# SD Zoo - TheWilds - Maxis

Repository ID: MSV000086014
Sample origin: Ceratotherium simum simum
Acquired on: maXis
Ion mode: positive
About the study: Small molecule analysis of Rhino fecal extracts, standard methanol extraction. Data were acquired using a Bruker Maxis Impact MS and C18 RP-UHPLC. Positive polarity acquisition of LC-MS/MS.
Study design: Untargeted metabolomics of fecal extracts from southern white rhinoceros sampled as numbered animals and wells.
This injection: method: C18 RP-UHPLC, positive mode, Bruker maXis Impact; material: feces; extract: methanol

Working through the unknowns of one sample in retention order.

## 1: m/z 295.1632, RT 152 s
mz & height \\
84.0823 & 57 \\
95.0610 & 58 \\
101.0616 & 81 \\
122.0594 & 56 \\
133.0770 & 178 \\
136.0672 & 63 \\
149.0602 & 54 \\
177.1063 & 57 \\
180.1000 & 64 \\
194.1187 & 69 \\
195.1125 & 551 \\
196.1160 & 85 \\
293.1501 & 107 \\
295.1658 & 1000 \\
Ion C13H24N2NaO4+, likely [M+Na]+ of C13H24N2O4; structure open. Likely class: Carboxylic acids and derivatives.

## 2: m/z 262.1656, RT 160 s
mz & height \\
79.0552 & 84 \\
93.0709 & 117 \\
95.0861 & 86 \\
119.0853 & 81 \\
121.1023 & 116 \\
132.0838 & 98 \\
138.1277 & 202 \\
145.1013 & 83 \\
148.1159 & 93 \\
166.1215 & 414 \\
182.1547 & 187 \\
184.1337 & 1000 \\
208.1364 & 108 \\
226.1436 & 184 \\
Small ions: 95.0861 C7H11+. No confident formula. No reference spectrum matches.

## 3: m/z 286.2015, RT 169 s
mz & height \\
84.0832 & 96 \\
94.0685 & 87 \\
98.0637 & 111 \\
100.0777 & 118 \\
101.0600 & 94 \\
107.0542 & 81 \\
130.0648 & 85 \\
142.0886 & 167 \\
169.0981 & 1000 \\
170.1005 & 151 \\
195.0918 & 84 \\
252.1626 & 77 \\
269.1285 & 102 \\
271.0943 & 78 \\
Ion formula probably C15H28NO4+. Some main peaks are unassigned, so the spectrum may be mixed.

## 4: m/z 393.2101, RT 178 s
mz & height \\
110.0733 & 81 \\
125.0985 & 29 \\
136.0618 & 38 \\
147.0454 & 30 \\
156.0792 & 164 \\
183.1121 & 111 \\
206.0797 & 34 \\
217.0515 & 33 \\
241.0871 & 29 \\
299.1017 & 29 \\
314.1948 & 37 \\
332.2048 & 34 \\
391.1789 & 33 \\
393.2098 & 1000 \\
Composition C16H34NaO9+; not identified further. Another ion of the same compound would help confirm this.

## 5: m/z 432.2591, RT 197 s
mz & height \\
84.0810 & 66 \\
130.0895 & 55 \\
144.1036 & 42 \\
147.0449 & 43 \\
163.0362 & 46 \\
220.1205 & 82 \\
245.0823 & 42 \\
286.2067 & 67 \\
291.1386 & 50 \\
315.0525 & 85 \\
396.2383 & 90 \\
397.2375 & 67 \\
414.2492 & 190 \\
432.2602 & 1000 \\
Neutral losses: H2O to 414.2492, 2 H2O to 396.2383. Small ions: 144.1036 C7H14NO2+, 84.0810 C5H10N+. No confident formula. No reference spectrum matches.

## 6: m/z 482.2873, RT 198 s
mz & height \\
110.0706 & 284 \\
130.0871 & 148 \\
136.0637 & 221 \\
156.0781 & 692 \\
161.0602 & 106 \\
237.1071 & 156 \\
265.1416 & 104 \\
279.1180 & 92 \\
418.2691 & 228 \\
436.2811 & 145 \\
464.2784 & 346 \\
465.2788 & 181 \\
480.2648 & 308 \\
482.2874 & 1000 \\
Neutral losses: H2O to 464.2784. No confident formula. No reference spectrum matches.

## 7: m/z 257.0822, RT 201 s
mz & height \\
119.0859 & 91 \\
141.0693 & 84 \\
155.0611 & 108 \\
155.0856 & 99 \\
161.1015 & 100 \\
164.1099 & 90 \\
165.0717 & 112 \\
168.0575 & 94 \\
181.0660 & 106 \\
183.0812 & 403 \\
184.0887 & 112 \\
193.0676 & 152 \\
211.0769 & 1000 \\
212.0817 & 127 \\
Neutral losses: CH2O2 to 211.0769, CH2O2 + H2O to 193.0676. Ion C15H13O4+, likely [M+H]+ of C15H12O4; structure open.
Ranked candidates for C15H12O4 [M+H]+: 2-pyrano[4,3-c]chromen-9-ylpropanoic acid, CC(C(=O)O)c1ccc2c(c1)C1=COC=CC1=CO2 17%; 2-dibenzo-p-dioxin-2-ylpropanoic acid, CC(C(=O)O)c1ccc2c(c1)Oc1ccccc1O2 4%; none of these 79%

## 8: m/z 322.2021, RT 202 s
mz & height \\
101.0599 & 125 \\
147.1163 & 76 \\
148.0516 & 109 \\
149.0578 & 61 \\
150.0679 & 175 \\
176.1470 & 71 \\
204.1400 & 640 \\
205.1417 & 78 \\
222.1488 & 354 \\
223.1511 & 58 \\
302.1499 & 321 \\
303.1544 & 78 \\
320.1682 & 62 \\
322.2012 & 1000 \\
No confident formula. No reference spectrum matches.
